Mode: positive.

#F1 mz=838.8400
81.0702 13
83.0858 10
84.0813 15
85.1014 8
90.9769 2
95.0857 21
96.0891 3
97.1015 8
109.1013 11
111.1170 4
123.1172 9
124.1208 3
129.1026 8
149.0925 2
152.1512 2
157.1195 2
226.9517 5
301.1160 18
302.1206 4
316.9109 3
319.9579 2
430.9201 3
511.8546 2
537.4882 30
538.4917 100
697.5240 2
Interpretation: Reads as salt cluster ion (C12O12F18Na7+). This scan alone may not settle the call. Confidence 0.80. RT = 7.7 min

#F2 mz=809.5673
81.0701 13 C6H9+
83.0858 11 C6H11+
84.0810 11 C5H10N+
85.1013 6 C6H13+
95.0856 18 C7H11+
97.1013 10 C7H13+
109.1013 12 C8H13+
111.1168 4
123.1165 9 C9H15+
129.1026 5 C6H13N2O+
266.0780 2
283.1052 3
301.1158 19 C9H22N2O7P+
509.4567 100 C32H61O4+
601.8597 1
809.5570 5 C41H82N2O11P+ (precursor)
Interpretation: C41H82N2O11P+; most likely C41H81N2O11P as [M+H]+. No structure assigned. Likely class: Glycerophospholipids. Confidence 0.90. RT = 7.7 min.
Chance of each structure for C41H81N2O11P [M+H]+: CCCCCCCCCCCCCCC(=O)OCC(COP(=O)(O)OCC(O)COC(=O)C(N)CCCCN)OC(=O)CCCCCCCCCCCCC, p=0.26 | CCCCCCCCCCCCCCC(=O)OC(COC(=O)CCCCCCCCCCCCC)COP(=O)(O)OCC(O)COC(=O)C(N)CCCCN (in silico), p=0.13 | something else, p=0.61

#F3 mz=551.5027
81.0701 36 C6H9+
83.0857 22 C6H11+
85.1013 15 C6H13+
95.0856 47 C7H11+
97.1013 22 C7H13+
99.0806 1
109.1013 26 C8H13+
111.1168 10 C8H15+
123.1168 16 C9H15+
125.1326 2
137.1324 8 C10H17+
139.1473 1
151.1484 4 C11H19+
171.8659 1
189.9218 1
226.0146 1
274.8670 1
338.2670 1
383.1395 1
439.2043 1
447.3459 6
448.3540 1
495.2678 3
551.5035 100 C35H67O4+ (precursor)
Interpretation: Ion formula probably C35H67O4+. Likely class: Glycerolipids. Confidence 0.70. RT = 7.7 min

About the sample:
Sample origin: Bacillus subtilis
Instrument: Q Exactive
Sample metadata: medium: LB
Dataset: Bacilus subtilis fungus interaction II
Repository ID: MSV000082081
